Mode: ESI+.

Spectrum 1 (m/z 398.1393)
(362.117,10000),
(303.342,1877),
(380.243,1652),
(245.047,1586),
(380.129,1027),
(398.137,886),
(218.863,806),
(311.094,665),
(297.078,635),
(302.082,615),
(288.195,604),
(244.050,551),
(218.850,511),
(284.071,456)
Mass differences fit H2O to 380.129. Ranked ion formulas (unconfirmed): C25H20NO4+ (49% of fragment height). If C25H20NO4+: assigned ions: 380.129 C25H18NO3+, 362.117 C25H16NO2+, 302.082 C19H12NO3+, 284.071 C19H10NO2+. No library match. Eluted at 7.3 min.

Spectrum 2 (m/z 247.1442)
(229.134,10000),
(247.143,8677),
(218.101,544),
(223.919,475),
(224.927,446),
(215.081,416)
Tentative composition C14H19N2O2+. The call may need more than this one scan. Confidence 0.80. Eluted at 5.7 min.
Annotated peaks: 247.143: C14H19N2O2+ precursor; 229.134: C14H17N2O+ (loss of H2O)

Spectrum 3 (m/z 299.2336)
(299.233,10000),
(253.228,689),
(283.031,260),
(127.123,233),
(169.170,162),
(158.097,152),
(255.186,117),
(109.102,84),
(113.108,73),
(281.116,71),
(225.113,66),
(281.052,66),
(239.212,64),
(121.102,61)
Small ions: 169.170 C10H21N2+, 127.123 C7H15N2+, 121.102 C9H13+, 113.108 C6H13N2+, 109.102 C8H13+. Formula: undetermined. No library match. Eluted at 7.5 min.

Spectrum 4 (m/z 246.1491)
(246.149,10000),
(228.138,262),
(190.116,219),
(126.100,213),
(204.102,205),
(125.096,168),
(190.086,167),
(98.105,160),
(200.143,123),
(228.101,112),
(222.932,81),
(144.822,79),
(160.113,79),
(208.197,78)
The ion is C15H20NO2+. Eluted at 5.9 min.

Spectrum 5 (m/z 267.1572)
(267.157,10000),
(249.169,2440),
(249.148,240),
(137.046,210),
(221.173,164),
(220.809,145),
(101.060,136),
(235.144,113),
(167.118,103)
Small ions: 137.046 C5H5N4O+, 101.060 C5H9O2+. Formula: undetermined. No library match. Eluted at 6.6 min.

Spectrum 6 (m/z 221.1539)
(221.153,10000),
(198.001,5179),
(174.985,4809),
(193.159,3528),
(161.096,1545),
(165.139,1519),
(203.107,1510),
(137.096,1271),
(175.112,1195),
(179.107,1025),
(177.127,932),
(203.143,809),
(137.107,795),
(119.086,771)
The ion is C14H21O2+. Confidence 0.97. Eluted at 7.8 min.
Annotated peaks: 221.153: C14H21O2+ precursor; 203.143: C14H19O+ (loss of H2O); 193.159: C13H21O+ (loss of CO); 179.107: C11H15O2+ (loss of C3H6); 177.127: C12H17O+ (loss of C2H4O); 175.112: C12H15O+ (loss of C2H6O); 161.096: C11H13O+ (loss of C3H8O); 137.096: C9H13O+ (loss of C5H8O); 119.086: C9H11+ (loss of C5H10O2)

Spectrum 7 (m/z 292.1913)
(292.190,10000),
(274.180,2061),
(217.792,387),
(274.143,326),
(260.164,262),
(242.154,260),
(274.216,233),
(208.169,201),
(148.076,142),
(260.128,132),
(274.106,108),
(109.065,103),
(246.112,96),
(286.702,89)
Likely formula C17H25NO3 ([M+H]+, ion C17H26NO3+). Confidence 0.86. Eluted at 7.4 min.
Annotated peaks: 292.190: C17H26NO3+ precursor; 274.180: C17H24NO2+ (loss of H2O); 260.164: C16H22NO2+ (loss of CH4O); 242.154: C16H20NO+ (loss of CH6O2); 208.169: C13H22NO+ (loss of C4H4O2); 148.076: C9H10NO+ (loss of C8H16O2); 109.065: C7H9O+ (loss of C10H17NO2)
Chance of each structure for C17H25NO3 [M+H]+: Lyconnotine, COC(=O)C(C)CC12C3=CCC(O)C1CCCN2CC=C3: 0.14; Annopodine, COC(=O)C1=C2CC3CN4CCCC(C(O)C1)C24CC3C: 0.11; COC(=O)C(c1ccccc1)C1(O)CC(C)N(C)CC1C: 0.04; something else: 0.71

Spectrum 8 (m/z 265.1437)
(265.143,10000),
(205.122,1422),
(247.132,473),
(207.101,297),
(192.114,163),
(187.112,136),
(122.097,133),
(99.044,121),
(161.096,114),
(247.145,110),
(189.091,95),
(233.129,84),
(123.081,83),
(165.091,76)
Likely formula C15H20O4 ([M+H]+, ion C15H21O4+). Confidence 0.78. Eluted at 6.5 min.
Annotated peaks: 265.143: C15H21O4+ precursor; 207.101: C12H15O3+ (loss of C3H6O); 205.122: C13H17O2+ (loss of C2H4O2); 192.114: C12H16O2+•; 189.091: C12H13O2+ (loss of C3H8O2); 187.112: C13H15O+ (loss of C2H6O3); 165.091: C10H13O2+ (loss of C5H8O2); 161.096: C11H13O+ (loss of C4H8O3); 123.081: C8H11O+ (loss of C7H10O3); 99.044: C5H7O2+ (loss of C10H14O2)
Chance of each structure for C15H20O4 [M+H]+: Gamma-CEHC, Cc1c(O)cc2c(c1C)OC(C)(CCC(=O)O)CC2: 0.17; something else: 0.83

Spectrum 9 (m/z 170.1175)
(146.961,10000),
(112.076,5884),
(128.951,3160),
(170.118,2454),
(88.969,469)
Likely formula C9H15NO2 ([M+H]+, ion C9H16NO2+). Eluted at 5.4 min.

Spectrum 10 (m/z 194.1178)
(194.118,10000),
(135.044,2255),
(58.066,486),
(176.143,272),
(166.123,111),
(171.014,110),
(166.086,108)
[M]+ of C11H16NO2; a weak lead is (4-carboxyphenyl)methyl-trimethylazanium, C[N+](C)(C)Cc1ccc(C(=O)O)cc1 or something close to it. Confidence 0.52. Eluted at 6.2 min.
Annotated peaks: 194.118: C11H16NO2+ precursor; 166.123: C10H16NO+ (loss of CO); 166.086: C9H12NO2+ (loss of C2H4); 135.044: C8H7O2+ (loss of C3H9N); 58.066: C3H8N+ (loss of C8H8O2)
Chance of each structure for C11H16NO2 [M]+: (4-carboxyphenyl)methyl-trimethylazanium, C[N+](C)(C)Cc1ccc(C(=O)O)cc1: 0.34; (3-carboxyphenyl)methyl-trimethylazanium, C[N+](C)(C)Cc1cccc(C(=O)O)c1: 0.06; something else: 0.60

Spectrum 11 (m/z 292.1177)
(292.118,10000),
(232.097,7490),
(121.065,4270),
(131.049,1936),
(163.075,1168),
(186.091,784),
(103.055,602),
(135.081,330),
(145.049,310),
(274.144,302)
[M+H-H2O]+ of C15H19NO6; best candidate, uncertain: CC(=O)OC(C)C(NC(Cc1ccccc1)C(=O)O)C(=O)O. Confidence 0.58. Eluted at 6.0 min.
Annotated peaks: 292.118: C15H18NO5+ precursor; 232.097: C13H14NO3+ (loss of C2H4O2); 186.091: C12H12NO+ (loss of C3H6O4); 163.075: C10H11O2+ (loss of C5H7NO3); 145.049: C6H9O4+ (loss of C9H9NO); 135.081: C9H11O+ (loss of C6H7NO4); 131.049: C9H7O+ (loss of C6H11NO4); 121.065: C8H9O+ (loss of C7H9NO4); 103.055: C8H7+ (loss of C7H11NO5)
Chance of each structure: CC(=O)OC(C)C(NC(Cc1ccccc1)C(=O)O)C(=O)O as [M+H-H2O]+: 0.58; COc1cc(C=CCNC(CCC(=O)O)C(=O)O)ccc1O as [M+H-H2O]+: 0.04; COC(=O)C(Cc1ccccc1)N1CC(C(=O)O)CC1=O as [M+H]+: 0.04; something else: 0.34

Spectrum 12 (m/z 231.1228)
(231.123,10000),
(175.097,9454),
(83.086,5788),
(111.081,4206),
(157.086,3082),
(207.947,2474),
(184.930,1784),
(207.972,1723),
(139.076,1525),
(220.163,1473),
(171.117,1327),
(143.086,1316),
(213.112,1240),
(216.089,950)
Mass differences fit H2O to 213.112. Ranked ion formulas (unconfirmed): C11H19O5+ (51% of fragment height). If right, neutral C11H18O5, [M+H]+. If C11H19O5+: fragment formulas: 213.112 C11H17O4+, 175.097 C8H15O4+, 157.086 C8H13O3+, 139.076 C8H11O2+, 111.081 C7H11O+, 83.086 C6H11+. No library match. Eluted at 5.6 min.

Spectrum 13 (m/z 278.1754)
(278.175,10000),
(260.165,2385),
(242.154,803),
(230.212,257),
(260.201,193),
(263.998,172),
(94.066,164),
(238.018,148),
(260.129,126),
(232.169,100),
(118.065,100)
Likely formula C16H23NO3 ([M+H]+, ion C16H24NO3+). Confidence 0.89. Eluted at 6.4 min.
Annotated peaks: 278.175: C16H24NO3+ precursor; 260.165: C16H22NO2+ (loss of H2O); 242.154: C16H20NO+ (loss of 2 H2O); 232.169: C15H22NO+ (loss of CH2O2); 118.065: C8H8N+ (loss of C8H16O3); 94.066: C6H8N+ (loss of C10H16O3)
Chance of each structure for C16H23NO3 [M+H]+: 10-anilino-10-oxodecanoic acid, O=C(O)CCCCCCCCC(=O)Nc1ccccc1: 0.15; something else: 0.85

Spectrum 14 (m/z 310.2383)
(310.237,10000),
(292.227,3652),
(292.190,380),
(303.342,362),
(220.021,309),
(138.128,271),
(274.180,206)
Ranked ion formulas (unconfirmed): C18H32NO3+ (44% of fragment height). If right, neutral C18H31NO3, [M+H]+. If C18H32NO3+: fragments: 292.227 C18H30NO2+, 138.128 C9H16N+. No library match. Eluted at 8.0 min.

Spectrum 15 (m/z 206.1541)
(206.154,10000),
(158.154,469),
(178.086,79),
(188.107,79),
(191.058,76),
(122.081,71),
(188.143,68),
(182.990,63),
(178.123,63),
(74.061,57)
Tentative composition C13H20NO+. Eluted at 5.5 min.

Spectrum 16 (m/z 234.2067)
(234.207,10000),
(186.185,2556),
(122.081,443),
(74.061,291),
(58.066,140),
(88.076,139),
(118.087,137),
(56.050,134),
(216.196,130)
[M+H]+ of C12H27NO3; best candidate, uncertain: N,N-bis(2-hydroxyethyl)octan-1-amine oxide, CCCCCCCC[N+]([O-])(CCO)CCO. Confidence 0.53. Eluted at 7.8 min.
Annotated peaks: 234.207: C12H28NO3+ precursor; 216.196: C12H26NO2+ (loss of H2O); 186.185: C11H24NO+ (loss of CH4O2); 122.081: C4H12NO3+ (loss of C8H16); 118.087: C5H12NO2+ (loss of C7H16O); 88.076: C4H10NO+ (loss of C8H18O2); 74.061: C3H8NO+ (loss of C9H20O2); 58.066: C3H8N+ (loss of C9H20O3); 56.050: C3H6N+ (loss of C9H22O3)
Chance of each structure for C12H27NO3 [M+H]+: N,N-bis(2-hydroxyethyl)octan-1-amine oxide, CCCCCCCC[N+]([O-])(CCO)CCO: 0.53; CCCCC(CC)C[N+]([O-])(CCO)CCO (in silico): 0.03; something else: 0.44

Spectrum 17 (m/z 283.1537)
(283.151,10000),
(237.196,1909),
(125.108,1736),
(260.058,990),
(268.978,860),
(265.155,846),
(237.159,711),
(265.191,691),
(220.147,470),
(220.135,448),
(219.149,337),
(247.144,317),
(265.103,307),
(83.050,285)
Small ions: 125.108 C7H13N2+, 83.050 C5H7O+. Formula: undetermined. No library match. Eluted at 5.9 min.

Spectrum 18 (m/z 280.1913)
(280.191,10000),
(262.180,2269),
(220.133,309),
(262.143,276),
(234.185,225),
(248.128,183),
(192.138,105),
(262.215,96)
Likely formula C16H25NO3 ([M+H]+, ion C16H26NO3+). Confidence 0.82. Eluted at 7.2 min.
Annotated peaks: 280.191: C16H26NO3+ precursor; 262.180: C16H24NO2+ (loss of H2O); 234.185: C15H24NO+ (loss of CH2O2); 220.133: C13H18NO2+ (loss of C3H8O); 192.138: C12H18NO+ (loss of C4H8O2)

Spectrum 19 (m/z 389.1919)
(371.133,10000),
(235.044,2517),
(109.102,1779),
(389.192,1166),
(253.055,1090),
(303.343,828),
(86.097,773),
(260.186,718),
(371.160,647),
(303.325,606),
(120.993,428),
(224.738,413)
Small ions: 109.102 C8H13+, 86.097 C5H12N+. Formula: undetermined. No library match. Eluted at 7.3 min.

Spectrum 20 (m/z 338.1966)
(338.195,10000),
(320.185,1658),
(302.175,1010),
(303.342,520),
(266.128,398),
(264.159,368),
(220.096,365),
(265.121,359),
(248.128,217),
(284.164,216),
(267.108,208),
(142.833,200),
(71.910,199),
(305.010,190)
Tentative composition C18H28NO5+. Eluted at 6.2 min.

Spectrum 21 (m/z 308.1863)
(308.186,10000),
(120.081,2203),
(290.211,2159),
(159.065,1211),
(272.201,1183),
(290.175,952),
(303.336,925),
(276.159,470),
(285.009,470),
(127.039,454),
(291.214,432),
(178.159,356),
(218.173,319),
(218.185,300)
Small ions: 127.039 C6H7O3+, 120.081 C8H10N+. Formula: undetermined. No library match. Eluted at 7.5 min.

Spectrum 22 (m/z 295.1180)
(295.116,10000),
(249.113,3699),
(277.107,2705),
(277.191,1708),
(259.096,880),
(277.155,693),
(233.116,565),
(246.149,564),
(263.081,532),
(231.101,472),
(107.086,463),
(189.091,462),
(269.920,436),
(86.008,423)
Mass differences fit CH2O2 to 249.113. Small ions: 107.086 C8H11+. Formula: undetermined. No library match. Eluted at 6.3 min.

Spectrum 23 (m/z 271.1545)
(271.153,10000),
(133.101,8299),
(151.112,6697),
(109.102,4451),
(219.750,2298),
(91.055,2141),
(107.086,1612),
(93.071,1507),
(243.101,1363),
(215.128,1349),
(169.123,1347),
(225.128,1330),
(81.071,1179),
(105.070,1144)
Mass differences fit C6H10O5 to 109.102. Ranked ion formulas (unconfirmed): C14H23O5+ (69% of fragment height). If right, neutral C14H22O5, [M+H]+. If C14H23O5+: assigned ions: 215.128 C11H19O4+, 169.123 C10H17O2+, 151.112 C10H15O+, 133.101 C10H13+, 109.102 C8H13+, 107.086 C8H11+, 105.070 C8H9+, 93.071 C7H9+, 91.055 C7H7+, 81.071 C6H9+. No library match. Eluted at 7.3 min.

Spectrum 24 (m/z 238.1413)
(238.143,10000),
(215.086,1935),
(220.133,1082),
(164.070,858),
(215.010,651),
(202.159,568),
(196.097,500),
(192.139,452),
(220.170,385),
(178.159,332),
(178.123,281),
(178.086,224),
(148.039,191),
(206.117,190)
Formula: undetermined. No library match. Eluted at 7.6 min.

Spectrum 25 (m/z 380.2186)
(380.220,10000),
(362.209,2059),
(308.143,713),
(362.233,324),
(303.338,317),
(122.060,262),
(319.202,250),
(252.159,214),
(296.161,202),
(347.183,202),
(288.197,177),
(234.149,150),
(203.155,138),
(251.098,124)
Tentative composition C19H30N3O5+. Confidence 0.51. Eluted at 6.9 min.
Annotated peaks: 380.220: C19H30N3O5+ precursor; 362.209: C19H28N3O4+ (loss of H2O); 319.202: C18H27N2O3+ (loss of CH3NO2); 296.161: C14H22N3O4+ (loss of C5H8O); 288.197: C18H26NO2+ (loss of CH4N2O3); 252.159: C14H22NO3+ (loss of C5H8N2O2); 234.149: C14H20NO2+ (loss of C5H10N2O3); 203.155: C13H19N2+ (loss of C6H11NO5); 122.060: C7H8NO+

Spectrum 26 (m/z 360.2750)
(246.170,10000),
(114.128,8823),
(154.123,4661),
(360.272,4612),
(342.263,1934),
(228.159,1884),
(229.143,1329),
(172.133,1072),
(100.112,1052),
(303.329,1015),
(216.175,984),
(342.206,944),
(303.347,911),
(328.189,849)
Likely formula C19H37NO5 ([M+H]+, ion C19H38NO5+). Confidence 0.81. Eluted at 7.8 min.
Annotated peaks: 360.272: C19H38NO5+ precursor; 246.170: C12H24NO4+ (loss of C7H14O); 229.143: C12H21O4+ (loss of C7H17NO); 228.159: C12H22NO3+ (loss of C7H16O2); 172.133: C9H18NO2+ (loss of C10H20O3); 154.123: C9H16NO+; 114.128: C7H16N+; 100.112: C6H14N+

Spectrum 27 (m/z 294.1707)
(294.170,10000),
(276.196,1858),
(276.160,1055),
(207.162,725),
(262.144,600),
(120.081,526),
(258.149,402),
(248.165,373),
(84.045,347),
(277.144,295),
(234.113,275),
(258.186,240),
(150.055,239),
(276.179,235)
Tentative composition C16H24NO4+. This scan alone may not settle the call. Confidence 0.81. Eluted at 7.0 min.
Annotated peaks: 294.170: C16H24NO4+ precursor; 277.144: C16H21O4+ (loss of NH3); 276.160: C16H22NO3+ (loss of H2O); 262.144: C15H20NO3+ (loss of CH4O); 258.149: C16H20NO2+ (loss of 2 H2O); 248.165: C15H22NO2+ (loss of CH2O2); 234.113: C13H16NO3+ (loss of C3H8O); 207.162: C13H21NO+•; 150.055: C8H8NO2+ (loss of C8H16O2); 120.081: C8H10N+ (loss of C8H14O4); 84.045: C4H6NO+

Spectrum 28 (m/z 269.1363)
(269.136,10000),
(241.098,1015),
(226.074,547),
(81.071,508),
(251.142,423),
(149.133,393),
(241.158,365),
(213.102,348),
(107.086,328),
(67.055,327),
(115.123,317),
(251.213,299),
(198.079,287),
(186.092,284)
Small ions: 115.123 C6H15N2+, 107.086 C8H11+, 81.071 C6H9+, 67.055 C5H7+. Formula: undetermined. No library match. Eluted at 8.0 min.

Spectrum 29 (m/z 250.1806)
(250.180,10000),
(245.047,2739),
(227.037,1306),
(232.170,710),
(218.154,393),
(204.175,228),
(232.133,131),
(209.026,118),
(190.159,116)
Tentative composition C15H24NO2+. This scan alone may not settle the call. Eluted at 7.3 min.

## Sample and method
Listed for the study as a whole: Synechococcus, environmental samples
Mass spectrometer: Orbitrap QExactive HF
Preparation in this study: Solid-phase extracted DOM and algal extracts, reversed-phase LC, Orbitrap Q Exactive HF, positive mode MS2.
Material: algal extract
Study: DOM Interlab-LCMS 2021 - lab15
